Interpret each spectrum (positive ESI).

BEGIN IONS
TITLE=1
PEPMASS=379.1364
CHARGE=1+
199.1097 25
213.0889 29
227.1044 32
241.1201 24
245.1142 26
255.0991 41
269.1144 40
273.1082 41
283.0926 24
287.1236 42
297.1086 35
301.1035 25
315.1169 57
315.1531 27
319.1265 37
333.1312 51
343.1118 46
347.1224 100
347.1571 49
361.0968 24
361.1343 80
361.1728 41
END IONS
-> The ion is C19H23O8+. Eluted at 206 s.

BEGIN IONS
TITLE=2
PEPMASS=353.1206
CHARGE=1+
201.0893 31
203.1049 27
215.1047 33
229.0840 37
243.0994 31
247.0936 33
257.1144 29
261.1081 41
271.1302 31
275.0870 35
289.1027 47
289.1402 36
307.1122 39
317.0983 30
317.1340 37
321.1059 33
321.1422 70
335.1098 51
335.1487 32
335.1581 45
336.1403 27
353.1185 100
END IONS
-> C17H21O8+; most likely C17H20O8 as [M+H]+. No structure assigned. Eluted at 208 s.
Peaks: 353.1185 C17H21O8+ precursor; 335.1098 C17H19O7+ (H2O lost); 317.0983 C17H17O6+ (2 H2O lost); 257.1144 C16H17O3+ (CH4O5 lost); 247.0936 C14H15O4+; 243.0994 C15H15O3+; 229.0840 C14H13O3+; 215.1047 C14H15O2+; 203.1049 C13H15O2+; 201.0893 C13H13O2+

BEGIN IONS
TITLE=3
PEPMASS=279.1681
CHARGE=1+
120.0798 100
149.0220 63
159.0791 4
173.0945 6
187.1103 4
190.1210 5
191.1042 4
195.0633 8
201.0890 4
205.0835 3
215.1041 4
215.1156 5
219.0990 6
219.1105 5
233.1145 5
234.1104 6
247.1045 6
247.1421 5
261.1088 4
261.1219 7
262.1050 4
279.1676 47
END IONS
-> Best ion formula, uncertain: C15H23N2O3+. Class: Carboxylic acids and derivatives. Eluted at 208 s.
Peaks: 279.1676 C15H23N2O3+ precursor; 247.1421 C14H19N2O2+ (CH4O lost); 234.1104 C13H16NO3+ (C2H7N lost); 233.1145 C14H17O3+ (CH6N2 lost); 219.1105 C12H15N2O2+ (C3H8O lost); 219.0990 C13H15O3+ (C2H8N2 lost); 215.1156 C13H15N2O+ (C2H8O2 lost); 215.1041 C14H15O2+ (CH8N2O lost); 191.1042 C12H15O2+ (C3H8N2O lost); 190.1210 C12H16NO+ (C3H7NO2 lost); 173.0945 C12H13O+; 149.0220 C8H5O3+; 120.0798 C8H10N+

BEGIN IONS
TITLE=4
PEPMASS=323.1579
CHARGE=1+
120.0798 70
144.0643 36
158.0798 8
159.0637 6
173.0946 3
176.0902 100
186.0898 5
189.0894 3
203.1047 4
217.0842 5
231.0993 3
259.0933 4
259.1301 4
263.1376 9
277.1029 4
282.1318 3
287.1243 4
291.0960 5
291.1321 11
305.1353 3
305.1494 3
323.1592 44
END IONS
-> [M+H]+ of C16H22N2O5; probably COC(=O)CCC(NC(=O)C(N)Cc1ccccc1)C(=O)OC or a near isomer. Class: Carboxylic acids and derivatives. Eluted at 208 s.
Structure candidates for C16H22N2O5 [M+H]+, most likely first: COC(=O)CCC(NC(=O)C(N)Cc1ccccc1)C(=O)OC (70%); other (30%)
Peaks: 323.1592 C16H23N2O5+ precursor; 291.1321 C15H19N2O4+ (CH4O lost); 263.1376 C14H19N2O3+ (C2H4O2 lost); 259.0933 C15H15O4+ (CH8N2O lost); 217.0842 C13H13O3+; 186.0898 C12H12NO+; 176.0902 C7H14NO4+; 159.0637 C7H11O4+; 158.0798 C7H12NO3+; 144.0643 C6H10NO3+; 120.0798 C8H10N+

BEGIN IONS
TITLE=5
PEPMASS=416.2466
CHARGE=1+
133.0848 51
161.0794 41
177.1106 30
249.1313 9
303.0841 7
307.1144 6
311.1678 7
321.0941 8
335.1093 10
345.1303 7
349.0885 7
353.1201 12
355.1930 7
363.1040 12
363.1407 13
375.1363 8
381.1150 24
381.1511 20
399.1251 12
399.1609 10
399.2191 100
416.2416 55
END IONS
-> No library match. Ranked ion formulas (unconfirmed): C17H38NO10+ (score 0.41, explains 43%). Precursor loses NH3 to 399.2191. Low-mass fragments fit 161.0794 C7H13O4+, 133.0848 C6H13O3+. Commonly read as 133.0848 (polyethylene glycol unit), though other structures fit. Eluted at 209 s.

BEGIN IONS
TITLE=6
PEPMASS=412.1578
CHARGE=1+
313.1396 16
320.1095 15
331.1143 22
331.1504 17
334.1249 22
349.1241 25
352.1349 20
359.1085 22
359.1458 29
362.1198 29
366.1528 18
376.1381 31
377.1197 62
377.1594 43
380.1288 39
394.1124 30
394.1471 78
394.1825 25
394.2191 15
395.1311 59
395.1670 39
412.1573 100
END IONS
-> Best ion formula, uncertain: C19H26NO9+. Eluted at 210 s.
Peaks: 412.1573 C19H26NO9+ precursor; 395.1311 C19H23O9+ (NH3 lost); 394.1471 C19H24NO8+ (H2O lost); 377.1197 C19H21O8+ (H2O + NH3 lost); 362.1198 C18H20NO7+ (CH6O2 lost); 359.1085 C19H19O7+ (2 H2O + NH3 lost); 352.1349 C17H22NO7+ (C2H4O2 lost); 349.1241 C18H21O7+ (CH5NO2 lost); 334.1249 C17H20NO6+ (C2H6O3 lost); 331.1143 C18H19O6+ (CH7NO3 lost); 320.1095 C16H18NO6+ (C3H8O3 lost)

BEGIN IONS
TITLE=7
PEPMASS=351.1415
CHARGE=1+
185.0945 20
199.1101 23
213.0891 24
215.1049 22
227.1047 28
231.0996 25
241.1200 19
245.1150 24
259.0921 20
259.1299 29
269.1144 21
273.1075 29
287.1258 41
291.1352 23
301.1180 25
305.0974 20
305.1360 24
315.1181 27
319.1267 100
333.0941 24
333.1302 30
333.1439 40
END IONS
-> C18H23O7+; most likely C18H22O7 as [M+H]+. No structure assigned. Eluted at 210 s.
Peaks: 333.1302 C18H21O6+ (H2O lost); 305.1360 C17H21O5+ (CH2O2 lost); 287.1258 C17H19O4+ (CH2O2 + H2O lost); 269.1144 C17H17O3+ (CH6O4 lost); 259.1299 C16H19O3+ (C2H4O4 lost); 245.1150 C15H17O3+; 241.1200 C16H17O2+; 231.0996 C14H15O3+; 227.1047 C15H15O2+; 215.1049 C14H15O2+; 213.0891 C14H13O2+; 199.1101 C14H15O+; 185.0945 C13H13O+

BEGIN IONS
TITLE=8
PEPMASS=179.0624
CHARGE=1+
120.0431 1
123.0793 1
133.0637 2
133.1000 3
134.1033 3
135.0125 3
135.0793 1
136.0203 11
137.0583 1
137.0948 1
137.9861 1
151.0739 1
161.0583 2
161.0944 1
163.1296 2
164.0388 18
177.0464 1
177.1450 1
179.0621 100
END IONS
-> C9H11N2S+; most likely C9H10N2S as [M+H]+. No structure assigned. Eluted at 212 s.
Structure candidates for C9H10N2S [M+H]+, most likely first: N,N-dimethyl-1,3-benzothiazol-2-amine, CN(C)c1nc2ccccc2s1 (25%); other (75%)
Peaks: 179.0621 C9H11N2S+ precursor; 164.0388 C8H8N2S+•; 136.0203 C7H6NS+ (C2H5N lost); 135.0125 C7H5NS+•

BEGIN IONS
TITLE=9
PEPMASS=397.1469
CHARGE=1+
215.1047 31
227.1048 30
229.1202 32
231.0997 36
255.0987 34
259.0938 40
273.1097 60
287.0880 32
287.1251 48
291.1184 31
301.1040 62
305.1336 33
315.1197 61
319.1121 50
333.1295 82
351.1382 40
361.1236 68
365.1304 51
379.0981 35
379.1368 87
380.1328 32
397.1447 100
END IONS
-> C19H25O9+; most likely C19H24O9 as [M+H]+. No structure assigned. Eluted at 213 s.
Peaks: 397.1447 C19H25O9+ precursor; 333.1295 C18H21O6+ (CH2O2 + H2O lost); 315.1197 C18H19O5+ (CH6O4 lost); 301.1040 C17H17O5+ (C2H8O4 lost); 287.1251 C17H19O4+; 287.0880 C16H15O5+; 273.1097 C16H17O4+; 259.0938 C15H15O4+; 255.0987 C16H15O3+; 231.0997 C14H15O3+; 229.1202 C15H17O2+; 227.1048 C15H15O2+; 215.1047 C14H15O2+

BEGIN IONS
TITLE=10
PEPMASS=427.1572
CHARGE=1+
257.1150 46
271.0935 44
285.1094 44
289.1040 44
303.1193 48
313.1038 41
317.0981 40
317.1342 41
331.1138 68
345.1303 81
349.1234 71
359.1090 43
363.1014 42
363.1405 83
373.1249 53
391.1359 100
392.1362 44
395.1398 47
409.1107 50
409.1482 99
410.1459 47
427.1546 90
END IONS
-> Best ion formula, uncertain: C20H27O10+. This ion alone may not settle the call. Eluted at 215 s.
Peaks: 427.1546 C20H27O10+ precursor; 391.1359 C20H23O8+ (2 H2O lost); 373.1249 C20H21O7+ (3 H2O lost); 363.1405 C19H23O7+ (CH2O2 + H2O lost); 359.1090 C19H19O7+ (CH8O3 lost); 345.1303 C19H21O6+ (CH6O4 lost); 331.1138 C18H19O6+ (C2H8O4 lost); 313.1038 C18H17O5+; 303.1193 C17H19O5+; 289.1040 C16H17O5+; 285.1094 C17H17O4+; 257.1150 C16H17O3+

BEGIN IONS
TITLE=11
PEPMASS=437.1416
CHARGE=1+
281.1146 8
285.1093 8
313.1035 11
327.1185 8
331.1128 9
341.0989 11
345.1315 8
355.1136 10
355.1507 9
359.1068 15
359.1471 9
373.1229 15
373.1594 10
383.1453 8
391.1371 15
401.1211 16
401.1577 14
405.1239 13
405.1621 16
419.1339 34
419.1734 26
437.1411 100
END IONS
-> C21H25O10+; most likely C21H24O10 as [M+H]+. No structure assigned. Eluted at 217 s.

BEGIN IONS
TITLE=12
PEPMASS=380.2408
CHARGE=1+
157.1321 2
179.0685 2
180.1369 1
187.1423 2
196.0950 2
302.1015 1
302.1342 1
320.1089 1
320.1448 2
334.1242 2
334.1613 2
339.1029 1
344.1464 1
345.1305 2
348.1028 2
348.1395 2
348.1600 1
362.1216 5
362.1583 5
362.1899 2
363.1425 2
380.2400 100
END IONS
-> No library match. No confident formula. Low-mass fragments fit 157.1321 C8H17N2O+. Eluted at 218 s.

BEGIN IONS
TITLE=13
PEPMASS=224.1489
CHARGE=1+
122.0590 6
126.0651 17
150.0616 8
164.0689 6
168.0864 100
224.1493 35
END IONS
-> C10H18N5O+; most likely C10H17N5O as [M+H]+. No structure assigned. Eluted at 219 s.
Structure candidates for C10H17N5O [M+H]+, most likely first: CC(C)(C)Nc1nc(NC2CC2)nc(=O)[nH]1 (27%); C=CCOc1nc(N)nc(NC(C)(C)C)n1 (in silico) (4%); other (69%)
Peaks: 224.1493 C10H18N5O+ precursor; 168.0864 C6H10N5O+ (C4H8 lost); 126.0651 C5H8N3O+ (C5H10N2 lost); 122.0590 C7H8NO+

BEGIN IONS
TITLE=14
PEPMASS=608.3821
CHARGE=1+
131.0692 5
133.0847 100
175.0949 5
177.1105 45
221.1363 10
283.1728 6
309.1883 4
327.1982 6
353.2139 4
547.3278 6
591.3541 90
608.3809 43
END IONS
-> [M+NH4]+ of C26H54O14, probably HO-PEG13-OH, OCCOCCOCCOCCOCCOCCOCCOCCOCCOCCOCCOCCOCCO. Class: Organooxygen compounds. Eluted at 220 s.
Structure candidates for C26H54O14 [M+NH4]+, most likely first: HO-PEG13-OH, OCCOCCOCCOCCOCCOCCOCCOCCOCCOCCOCCOCCOCCO (83%); other (17%)
Peaks: 608.3809 C26H58NO14+ precursor; 591.3541 C26H55O14+ (NH3 lost); 547.3278 C24H51O13+ from *OCCOCCOCCOCCOCCOCCOCCOCCOCCOCCOCCOCCO; 327.1982 C14H31O8+ from *OCCOCCOCCOCCOCCOCCOCCO; 309.1883 C14H29O7+ from *CCOCCOCCOCCOCCOCCOCCO; 283.1728 C12H27O7+ from *OCCOCCOCCOCCOCCOCCO; 221.1363 C10H21O5+ from *CCOCCOCCOCCOCCO; 177.1105 C8H17O4+ from *CCOCCOCCOCCO; 175.0949 C8H15O4+; 133.0847 C6H13O3+ from *CCOCCOCCO; 131.0692 C6H11O3+

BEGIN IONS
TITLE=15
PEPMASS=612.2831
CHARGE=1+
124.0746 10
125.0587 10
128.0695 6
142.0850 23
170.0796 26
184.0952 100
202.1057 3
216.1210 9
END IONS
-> Best ion formula, uncertain: C26H46NO15+. Class: Organooxygen compounds. Eluted at 220 s.
Peaks: 216.1210 C10H18NO4+; 184.0952 C9H14NO3+; 170.0796 C8H12NO3+; 142.0850 C7H12NO2+; 128.0695 C6H10NO2+; 125.0587 C7H9O2+; 124.0746 C7H10NO+

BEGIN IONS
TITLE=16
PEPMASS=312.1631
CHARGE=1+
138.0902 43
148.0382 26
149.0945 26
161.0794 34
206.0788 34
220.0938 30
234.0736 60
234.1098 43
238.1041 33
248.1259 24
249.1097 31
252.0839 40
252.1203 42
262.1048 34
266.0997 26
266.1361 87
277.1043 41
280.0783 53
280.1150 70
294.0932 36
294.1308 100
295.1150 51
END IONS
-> Best ion formula, uncertain: C12H26NO8+. The call may need more than this one scan. Eluted at 220 s.

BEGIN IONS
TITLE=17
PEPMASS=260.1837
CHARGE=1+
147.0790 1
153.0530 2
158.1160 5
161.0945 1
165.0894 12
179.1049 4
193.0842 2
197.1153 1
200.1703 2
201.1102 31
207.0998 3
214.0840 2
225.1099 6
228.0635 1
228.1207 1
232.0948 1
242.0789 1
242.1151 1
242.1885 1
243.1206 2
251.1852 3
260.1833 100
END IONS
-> Best ion formula, uncertain: C13H26NO4+. Eluted at 221 s.
Peaks: 260.1833 C13H26NO4+ precursor; 201.1102 C10H17O4+ (C3H9N lost); 197.1153 C11H17O3+ (C2H9NO lost); 179.1049 C11H15O2+ (C2H11NO2 lost); 165.0894 C10H13O2+ (C3H13NO2 lost); 158.1160 C8H16NO2+; 147.0790 C10H11O+

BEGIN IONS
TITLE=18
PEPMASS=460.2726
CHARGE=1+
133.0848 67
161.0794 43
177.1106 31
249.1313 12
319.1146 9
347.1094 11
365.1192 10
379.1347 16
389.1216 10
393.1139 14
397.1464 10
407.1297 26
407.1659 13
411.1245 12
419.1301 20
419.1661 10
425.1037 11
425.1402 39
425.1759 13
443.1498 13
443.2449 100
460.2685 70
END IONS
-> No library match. No confident formula. Precursor loses NH3 to 443.2449. Low-mass fragments fit 161.0794 C7H13O4+, 133.0848 C6H13O3+. Commonly read as 133.0848 (polyethylene glycol unit), though other structures fit. Eluted at 222 s.

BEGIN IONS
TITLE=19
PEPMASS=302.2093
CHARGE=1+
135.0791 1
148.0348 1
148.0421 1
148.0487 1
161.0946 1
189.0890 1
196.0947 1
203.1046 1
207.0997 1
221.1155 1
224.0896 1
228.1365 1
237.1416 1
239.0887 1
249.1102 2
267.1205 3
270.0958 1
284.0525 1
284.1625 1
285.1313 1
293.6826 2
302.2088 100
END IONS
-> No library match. No confident formula. Low-mass fragments fit 135.0791 C9H11O+. Eluted at 222 s.

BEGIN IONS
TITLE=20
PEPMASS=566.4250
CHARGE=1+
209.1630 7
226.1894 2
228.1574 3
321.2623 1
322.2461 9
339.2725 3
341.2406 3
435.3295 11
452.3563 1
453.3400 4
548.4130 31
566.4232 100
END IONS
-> C30H56N5O5+; most likely C30H55N5O5 as [M+H]+. No structure assigned. Eluted at 223 s.
Structure candidates for C30H55N5O5 [M+H]+, most likely first: O=C1CCCCCNC(=O)CCCCCNC(=O)CCCCCNC(=O)CCCCCNC(=O)CCCCCN1 (45%); other (55%)
Peaks: 566.4232 C30H56N5O5+ precursor; 548.4130 C30H54N5O4+ (H2O lost); 453.3400 C24H45N4O4+; 452.3563 C24H46N5O3+; 435.3295 C24H43N4O3+; 341.2406 C18H33N2O4+; 339.2725 C18H35N4O2+; 322.2461 C18H32N3O2+; 228.1574 C12H22NO3+; 226.1894 C12H24N3O+; 209.1630 C12H21N2O+

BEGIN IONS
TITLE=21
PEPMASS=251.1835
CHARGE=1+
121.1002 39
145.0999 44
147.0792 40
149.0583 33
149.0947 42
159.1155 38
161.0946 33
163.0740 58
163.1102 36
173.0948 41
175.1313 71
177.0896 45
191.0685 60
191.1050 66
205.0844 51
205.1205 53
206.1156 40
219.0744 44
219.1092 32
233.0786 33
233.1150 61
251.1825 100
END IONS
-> Best ion formula, uncertain: C12H27O5+. The call may need more than this one scan. Eluted at 223 s.

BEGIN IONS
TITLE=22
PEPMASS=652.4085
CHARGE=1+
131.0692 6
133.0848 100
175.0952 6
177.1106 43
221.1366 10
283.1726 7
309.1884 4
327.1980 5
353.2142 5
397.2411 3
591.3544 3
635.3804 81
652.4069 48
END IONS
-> [M+NH4]+ of C28H58O15, probably HO-PEG14-OH, OCCOCCOCCOCCOCCOCCOCCOCCOCCOCCOCCOCCOCCOCCO. Class: Organooxygen compounds. Eluted at 228 s.
Structure candidates for C28H58O15 [M+NH4]+, most likely first: HO-PEG14-OH, OCCOCCOCCOCCOCCOCCOCCOCCOCCOCCOCCOCCOCCOCCO (78%); other (22%)
Peaks: 652.4069 C28H62NO15+ precursor; 635.3804 C28H59O15+ (NH3 lost); 353.2142 C16H33O8+ from *CCOCCOCCOCCOCCOCCOCCOCCO; 327.1980 C14H31O8+ from *OCCOCCOCCOCCOCCOCCOCCO; 309.1884 C14H29O7+ from *CCOCCOCCOCCOCCOCCOCCO; 283.1726 C12H27O7+ from *OCCOCCOCCOCCOCCOCCO; 221.1366 C10H21O5+ from *CCOCCOCCOCCOCCO; 177.1106 C8H17O4+ from *CCOCCOCCOCCO; 175.0952 C8H15O4+; 133.0848 C6H13O3+ from *CCOCCOCCO; 131.0692 C6H11O3+

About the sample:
Instrument: Orbitrap Fusion
Preparation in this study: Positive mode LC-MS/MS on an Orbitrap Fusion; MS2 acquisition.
Sample: method: positive mode, MS2, Orbitrap Fusion
Title: DOM Interlab-LCMS 2021 - lab20
